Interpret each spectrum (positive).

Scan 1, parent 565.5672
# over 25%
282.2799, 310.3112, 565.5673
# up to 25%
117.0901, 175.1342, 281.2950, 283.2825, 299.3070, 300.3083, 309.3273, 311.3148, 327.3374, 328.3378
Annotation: Likely N-[2-(hexadecanoylamino)ethyl]octadecanamide, CCCCCCCCCCCCCCCCCC(=O)NCCNC(=O)CCCCCCCCCCCCCCC or a close isomer (C36H72N2O2, [M+H]+). Class: Fatty Acyls. Confidence 0.73. Retention 542 s.
Candidates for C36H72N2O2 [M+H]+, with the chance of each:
  0.73 N-[2-(hexadecanoylamino)ethyl]octadecanamide, CCCCCCCCCCCCCCCCCC(=O)NCCNC(=O)CCCCCCCCCCCCCCC
  0.27 not listed
Peak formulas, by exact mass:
  117.0901 = C6H13O2+
  281.2950 = C18H37N2+
  282.2799 = C18H36NO+
  309.3273 = C20H41N2+
  310.3112 = C20H40NO+
  327.3374 = C20H43N2O+
  565.5673 = C36H73N2O2+ (precursor)

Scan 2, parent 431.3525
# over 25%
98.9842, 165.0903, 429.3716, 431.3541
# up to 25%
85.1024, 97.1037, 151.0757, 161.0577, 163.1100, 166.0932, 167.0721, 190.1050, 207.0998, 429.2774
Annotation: Best ion formula, uncertain: C28H47O3+. This scan alone may not settle the call. Some main peaks are unassigned, so the spectrum may be mixed. Retention 554 s.

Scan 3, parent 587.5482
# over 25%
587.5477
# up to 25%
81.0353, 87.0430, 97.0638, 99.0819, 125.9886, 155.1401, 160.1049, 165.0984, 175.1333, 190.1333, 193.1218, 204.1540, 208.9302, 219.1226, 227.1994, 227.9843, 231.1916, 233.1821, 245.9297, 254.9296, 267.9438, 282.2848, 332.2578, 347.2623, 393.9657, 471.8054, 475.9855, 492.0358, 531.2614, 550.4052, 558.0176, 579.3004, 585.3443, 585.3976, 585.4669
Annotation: Best ion formula, uncertain: C36H72N2NaO2+. This ion alone may not settle the call. Retention 542 s.

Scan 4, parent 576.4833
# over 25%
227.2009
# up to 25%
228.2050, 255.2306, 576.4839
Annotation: Tentatively CCCCCCCCCCCC(=O)OCCOCCOCCOCCOC(=O)CCCCCCCCCCC or a related isomer (C32H62O7, [M+NH4]+). Class: Glycerolipids. Confidence 0.66. Retention 552 s.
Candidates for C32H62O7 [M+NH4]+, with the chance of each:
  0.66 CCCCCCCCCCCC(=O)OCCOCCOCCOCCOC(=O)CCCCCCCCCCC
  0.34 not listed
Peak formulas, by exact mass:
  227.2009 = C14H27O2+
  576.4839 = C32H66NO7+ (precursor)

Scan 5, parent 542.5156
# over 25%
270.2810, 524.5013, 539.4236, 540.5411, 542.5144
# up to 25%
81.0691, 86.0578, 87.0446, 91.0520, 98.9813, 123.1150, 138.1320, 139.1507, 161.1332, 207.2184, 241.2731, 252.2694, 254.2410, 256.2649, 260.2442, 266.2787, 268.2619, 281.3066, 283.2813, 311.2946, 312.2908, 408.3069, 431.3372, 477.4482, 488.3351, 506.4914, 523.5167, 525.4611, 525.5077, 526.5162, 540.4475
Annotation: Composition C33H68NO4+; not identified further. Retention 548 s.

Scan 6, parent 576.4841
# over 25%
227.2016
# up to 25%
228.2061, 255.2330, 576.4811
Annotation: Composition C32H66NO7+; not identified further. This ion alone may not settle the call. Retention 551 s.

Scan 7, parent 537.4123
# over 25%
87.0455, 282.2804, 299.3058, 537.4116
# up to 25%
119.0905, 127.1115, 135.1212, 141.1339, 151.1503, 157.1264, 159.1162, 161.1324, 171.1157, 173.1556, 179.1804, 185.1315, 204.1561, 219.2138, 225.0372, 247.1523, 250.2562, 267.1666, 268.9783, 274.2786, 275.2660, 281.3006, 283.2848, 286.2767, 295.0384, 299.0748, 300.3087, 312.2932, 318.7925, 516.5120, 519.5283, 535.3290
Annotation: Best ion formula, uncertain: C30H58NaO6+. This ion alone may not settle the call. Retention 555 s.

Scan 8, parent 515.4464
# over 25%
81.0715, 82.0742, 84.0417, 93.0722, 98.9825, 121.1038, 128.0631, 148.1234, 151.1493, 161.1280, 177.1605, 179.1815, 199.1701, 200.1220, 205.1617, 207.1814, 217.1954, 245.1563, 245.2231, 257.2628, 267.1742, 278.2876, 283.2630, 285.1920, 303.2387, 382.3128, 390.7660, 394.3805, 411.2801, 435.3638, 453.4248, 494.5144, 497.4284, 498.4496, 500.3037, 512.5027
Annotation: Best ion formula, uncertain: C34H59O3+. Retention 546 s.

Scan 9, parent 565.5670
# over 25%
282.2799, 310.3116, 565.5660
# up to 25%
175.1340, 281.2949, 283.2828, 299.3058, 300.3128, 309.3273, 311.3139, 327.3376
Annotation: Composition C36H73N2O2+; not identified further. Confidence 1.00. Retention 544 s.
Peak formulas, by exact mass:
  281.2949 = C18H37N2+
  282.2799 = C18H36NO+
  299.3058 = C18H39N2O+
  309.3273 = C20H41N2+
  327.3376 = C20H43N2O+
  565.5660 = C36H73N2O2+ (precursor)

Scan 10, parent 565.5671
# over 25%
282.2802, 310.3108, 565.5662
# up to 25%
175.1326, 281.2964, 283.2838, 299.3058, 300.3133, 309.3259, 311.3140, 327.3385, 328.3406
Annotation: Likely N-[2-(hexadecanoylamino)ethyl]octadecanamide, CCCCCCCCCCCCCCCCCC(=O)NCCNC(=O)CCCCCCCCCCCCCCC or a close isomer (C36H72N2O2, [M+H]+). Class: Fatty Acyls. Confidence 0.73. Retention 543 s.
Candidates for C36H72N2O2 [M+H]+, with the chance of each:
  0.73 N-[2-(hexadecanoylamino)ethyl]octadecanamide, CCCCCCCCCCCCCCCCCC(=O)NCCNC(=O)CCCCCCCCCCCCCCC
  0.27 not listed
Peak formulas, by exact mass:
  282.2802 = C18H36NO+
  299.3058 = C18H39N2O+
  309.3259 = C20H41N2+
  310.3108 = C20H40NO+
  565.5662 = C36H73N2O2+ (precursor)

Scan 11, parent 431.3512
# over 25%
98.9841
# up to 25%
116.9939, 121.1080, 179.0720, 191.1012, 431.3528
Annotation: Best ion formula, uncertain: C28H47O3+. This scan alone may not settle the call. Some main peaks are unassigned, so the spectrum may be mixed. Retention 550 s.

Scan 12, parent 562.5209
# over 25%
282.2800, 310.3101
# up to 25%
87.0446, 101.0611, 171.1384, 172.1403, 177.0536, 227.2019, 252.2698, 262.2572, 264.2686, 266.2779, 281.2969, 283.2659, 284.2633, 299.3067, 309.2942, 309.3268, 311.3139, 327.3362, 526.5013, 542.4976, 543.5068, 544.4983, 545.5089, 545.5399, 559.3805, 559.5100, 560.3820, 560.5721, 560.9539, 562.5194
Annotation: Composition C36H68NO3+; not identified further. This scan alone may not settle the call. Confidence 0.91. Retention 554 s.
Peak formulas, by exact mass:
  87.0446 = C4H7O2+
  171.1384 = C10H19O2+
  264.2686 = C18H34N+
  282.2800 = C18H36NO+
  310.3101 = C20H40NO+
  562.5194 = C36H68NO3+ (precursor)

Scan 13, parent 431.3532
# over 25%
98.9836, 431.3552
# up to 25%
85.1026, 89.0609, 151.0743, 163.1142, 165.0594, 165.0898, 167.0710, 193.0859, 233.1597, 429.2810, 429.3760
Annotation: Best ion formula, uncertain: C28H47O3+. This scan alone may not settle the call. Some main peaks are unassigned, so the spectrum may be mixed. Retention 552 s.

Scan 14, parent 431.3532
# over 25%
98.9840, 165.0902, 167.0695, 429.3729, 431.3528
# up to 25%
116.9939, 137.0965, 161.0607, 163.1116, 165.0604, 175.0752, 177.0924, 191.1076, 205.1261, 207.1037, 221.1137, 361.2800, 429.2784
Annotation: Best ion formula, uncertain: C28H47O3+. This scan alone may not settle the call. Retention 553 s.

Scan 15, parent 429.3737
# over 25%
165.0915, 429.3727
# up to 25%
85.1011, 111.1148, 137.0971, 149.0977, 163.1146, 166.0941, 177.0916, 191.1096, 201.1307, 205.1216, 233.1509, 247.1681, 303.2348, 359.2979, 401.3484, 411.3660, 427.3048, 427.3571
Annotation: Composition C29H49O2+; not identified further. This scan alone may not settle the call. Confidence 0.97. Retention 547 s.
Peak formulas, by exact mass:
  85.1011 = C6H13+
  137.0971 = C9H13O+
  165.0915 = C10H13O2+
  177.0916 = C11H13O2+
  205.1216 = C13H17O2+
  429.3727 = C29H49O2+ (precursor)

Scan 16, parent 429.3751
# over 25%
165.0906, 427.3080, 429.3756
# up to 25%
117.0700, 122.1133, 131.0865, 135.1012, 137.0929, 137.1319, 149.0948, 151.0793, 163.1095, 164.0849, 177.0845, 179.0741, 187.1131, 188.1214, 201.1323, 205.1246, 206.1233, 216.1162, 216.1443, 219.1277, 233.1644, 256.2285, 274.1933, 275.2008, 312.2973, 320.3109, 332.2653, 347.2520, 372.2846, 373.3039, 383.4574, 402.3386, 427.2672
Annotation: Low-mass fragments fit 137.1319 C10H17+, 135.1012 C6H15O3+, 117.0700 C9H9+. No confident formula. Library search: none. Retention 544 s.

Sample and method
Species: Homo sapiens
MS platform: maXis impact HD
Study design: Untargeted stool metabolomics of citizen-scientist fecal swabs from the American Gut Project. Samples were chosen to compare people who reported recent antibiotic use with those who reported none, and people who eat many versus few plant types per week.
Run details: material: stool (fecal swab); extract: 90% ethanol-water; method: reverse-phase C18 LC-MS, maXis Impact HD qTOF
Project: American Gut Phase 1 - Metabolomics
